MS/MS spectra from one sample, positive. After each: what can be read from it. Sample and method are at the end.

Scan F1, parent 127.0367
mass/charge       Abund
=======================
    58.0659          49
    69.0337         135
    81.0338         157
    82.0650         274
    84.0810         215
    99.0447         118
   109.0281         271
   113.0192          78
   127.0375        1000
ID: Low-mass fragments fit 109.0281 C6H5O2+. Retention 2.0 min. CE 32.

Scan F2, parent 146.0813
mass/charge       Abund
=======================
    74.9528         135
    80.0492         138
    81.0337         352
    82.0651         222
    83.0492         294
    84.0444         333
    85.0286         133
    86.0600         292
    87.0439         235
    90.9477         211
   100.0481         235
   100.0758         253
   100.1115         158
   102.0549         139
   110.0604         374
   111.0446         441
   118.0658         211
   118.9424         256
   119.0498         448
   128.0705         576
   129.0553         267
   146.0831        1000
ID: Precursor loses H2O to 128.0705, H2O + NH3 to 111.0446, 2 H2O to 110.0604, C2H4O2 to 86.0600. Low-mass fragments fit 129.0553 C6H9O3+, 128.0705 C6H10NO2+, 100.0758 C5H10NO+, 87.0439 C4H7O2+, 86.0600 C4H8NO+, 84.0444 C4H6NO+, 83.0492 C5H7O+, 82.0651 C5H8N+. Possible markers: 84.0444 (glutamate or glutamine fragment). Retention 2.0 min. CE 32.

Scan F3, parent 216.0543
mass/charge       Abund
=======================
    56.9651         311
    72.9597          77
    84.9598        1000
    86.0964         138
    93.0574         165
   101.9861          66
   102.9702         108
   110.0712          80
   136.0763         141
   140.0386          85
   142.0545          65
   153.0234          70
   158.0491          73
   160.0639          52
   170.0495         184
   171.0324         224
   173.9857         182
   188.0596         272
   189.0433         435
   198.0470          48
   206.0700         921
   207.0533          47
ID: Probably not a sample metabolite as such: calcium adduct ion, CaC7H14NO4+. Retention 2.0 min. CE 32.

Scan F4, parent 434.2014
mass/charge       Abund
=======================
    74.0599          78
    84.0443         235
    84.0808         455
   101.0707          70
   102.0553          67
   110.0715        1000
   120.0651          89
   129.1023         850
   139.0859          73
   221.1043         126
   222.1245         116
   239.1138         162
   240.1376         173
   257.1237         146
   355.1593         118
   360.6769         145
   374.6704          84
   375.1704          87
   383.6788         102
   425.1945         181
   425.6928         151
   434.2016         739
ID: Low-mass fragments fit 129.1023 C6H13N2O+, 120.0651 C4H10NO3+, 110.0715 C5H8N3+, 102.0553 C4H8NO2+, 101.0707 C4H9N2O+, 84.0808 C5H10N+, 84.0443 C4H6NO+, 74.0599 C3H8NO+. Possible markers: 110.0715 (histidine immonium), 84.0808 (lysine or pipecolate immonium), 84.0443 (glutamate or glutamine fragment). Formula candidates: C18H29N5NaO6+, score 0.14. Retention 2.0 min. CE 32.

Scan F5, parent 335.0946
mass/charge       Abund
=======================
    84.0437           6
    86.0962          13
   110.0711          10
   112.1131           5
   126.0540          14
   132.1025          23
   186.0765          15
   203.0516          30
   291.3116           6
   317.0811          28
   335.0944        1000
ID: Precursor loses C5H8O4 to 203.0516. Low-mass fragments fit 132.1025 C6H14NO2+, 110.0711 C5H8N3+, 86.0962 C5H12N+. Possible markers: 110.0711 (histidine immonium), 86.0962 (leucine or isoleucine immonium). Retention 1.9 min. CE 32.

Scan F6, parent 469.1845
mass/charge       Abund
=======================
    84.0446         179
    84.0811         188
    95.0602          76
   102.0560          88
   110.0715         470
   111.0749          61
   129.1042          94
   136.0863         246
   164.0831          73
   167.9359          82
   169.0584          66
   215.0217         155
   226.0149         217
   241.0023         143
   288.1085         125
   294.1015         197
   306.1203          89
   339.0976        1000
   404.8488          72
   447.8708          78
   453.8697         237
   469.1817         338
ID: Low-mass fragments fit 110.0715 C5H8N3+, 95.0602 C5H7N2+, 84.0811 C5H10N+, 84.0446 C4H6NO+. Possible markers: 110.0715 (histidine immonium), 84.0811 (lysine or pipecolate immonium), 84.0446 (glutamate or glutamine fragment). Retention 1.9 min. CE 32.

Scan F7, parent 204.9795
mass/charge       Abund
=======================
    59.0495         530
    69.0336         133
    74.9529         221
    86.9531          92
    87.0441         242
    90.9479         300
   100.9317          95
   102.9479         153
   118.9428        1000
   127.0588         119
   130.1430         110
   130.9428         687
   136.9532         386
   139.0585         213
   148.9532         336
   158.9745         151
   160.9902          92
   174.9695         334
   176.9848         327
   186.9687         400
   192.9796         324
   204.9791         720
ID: Reads as inorganic or metal-containing ion. Retention 2.0 min. CE 32.

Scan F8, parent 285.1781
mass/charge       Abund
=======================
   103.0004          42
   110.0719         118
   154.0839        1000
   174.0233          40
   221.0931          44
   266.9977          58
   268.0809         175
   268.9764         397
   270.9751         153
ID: Tentative composition C12H26N2NaO4+. Class: Carboxylic acids and derivatives. This ion alone may not settle the call. Retention 2.0 min. CE 32.

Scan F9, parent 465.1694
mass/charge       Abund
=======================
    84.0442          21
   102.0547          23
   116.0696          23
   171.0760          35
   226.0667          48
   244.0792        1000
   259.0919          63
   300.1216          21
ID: Tentatively N-Acetyl-D-Mannosamine, CC(=O)NC(C=O)C(O)C(O)C(O)CO (C8H15NO6, [2M+Na]+). Class: Organooxygen compounds. This ion alone may not settle the call. Retention 2.0 min. CE 32.

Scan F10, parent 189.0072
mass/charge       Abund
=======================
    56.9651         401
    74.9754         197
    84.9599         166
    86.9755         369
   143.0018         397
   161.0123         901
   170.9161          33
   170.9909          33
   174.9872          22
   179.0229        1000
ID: Probably not a sample metabolite as such: calcium adduct ion, CaC5H9O5+. Retention 2.0 min. CE 32.

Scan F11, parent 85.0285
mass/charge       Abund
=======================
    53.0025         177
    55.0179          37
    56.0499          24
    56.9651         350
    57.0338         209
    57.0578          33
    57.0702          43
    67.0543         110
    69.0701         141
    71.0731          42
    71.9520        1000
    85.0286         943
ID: Tentative composition C4H5O2+. This ion alone may not settle the call. The spectrum may be mixed. Retention 2.0 min. CE 32.

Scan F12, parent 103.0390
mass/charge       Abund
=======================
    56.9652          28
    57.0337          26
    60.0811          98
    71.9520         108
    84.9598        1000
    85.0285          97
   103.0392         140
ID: Ion C4H7O3+, likely [M+H]+ of C4H6O3; structure open. Much of the strong signal is not assigned to this ion. The spectrum may be mixed. Retention 2.0 min. CE 32.

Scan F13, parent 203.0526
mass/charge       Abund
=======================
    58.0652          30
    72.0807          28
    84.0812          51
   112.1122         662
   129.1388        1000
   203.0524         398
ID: Unknown. The spectrum may be mixed. Retention 2.0 min. CE 32.

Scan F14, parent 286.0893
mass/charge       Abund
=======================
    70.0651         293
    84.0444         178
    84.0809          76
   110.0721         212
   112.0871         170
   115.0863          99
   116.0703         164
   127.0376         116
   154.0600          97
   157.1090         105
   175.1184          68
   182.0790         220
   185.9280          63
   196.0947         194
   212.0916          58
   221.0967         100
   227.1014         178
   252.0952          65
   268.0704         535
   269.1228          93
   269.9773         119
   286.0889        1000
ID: Low-mass fragments fit 116.0703 C5H10NO2+, 115.0863 C5H11N2O+, 112.0871 C5H10N3+, 84.0809 C5H10N+, 84.0444 C4H6NO+, 70.0651 C4H8N+. Possible markers: 84.0444 (glutamate or glutamine fragment), 70.0651 (proline immonium). Retention 2.0 min. CE 32.

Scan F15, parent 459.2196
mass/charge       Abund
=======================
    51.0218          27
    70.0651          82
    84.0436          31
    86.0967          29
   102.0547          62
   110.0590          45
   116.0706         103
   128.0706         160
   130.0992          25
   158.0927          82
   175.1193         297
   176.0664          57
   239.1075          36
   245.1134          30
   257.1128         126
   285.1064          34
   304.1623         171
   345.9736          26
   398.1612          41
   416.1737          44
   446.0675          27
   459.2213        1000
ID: Low-mass fragments fit 158.0927 C6H12N3O2+, 128.0706 C6H10NO2+, 116.0706 C5H10NO2+, 102.0547 C4H8NO2+, 86.0967 C5H12N+, 70.0651 C4H8N+. Possible markers: 70.0651 (proline immonium). Retention 2.0 min. CE 32.

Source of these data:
Sample origin: Homo sapiens
Acquired on: Thermo Q Exactive HF-X Orbitrap
Study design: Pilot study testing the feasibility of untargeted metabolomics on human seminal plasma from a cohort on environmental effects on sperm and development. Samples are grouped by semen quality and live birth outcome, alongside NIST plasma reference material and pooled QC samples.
Birth outcome: Not-live birth
Clinical group: low semen quality
Material: seminal plasma
Run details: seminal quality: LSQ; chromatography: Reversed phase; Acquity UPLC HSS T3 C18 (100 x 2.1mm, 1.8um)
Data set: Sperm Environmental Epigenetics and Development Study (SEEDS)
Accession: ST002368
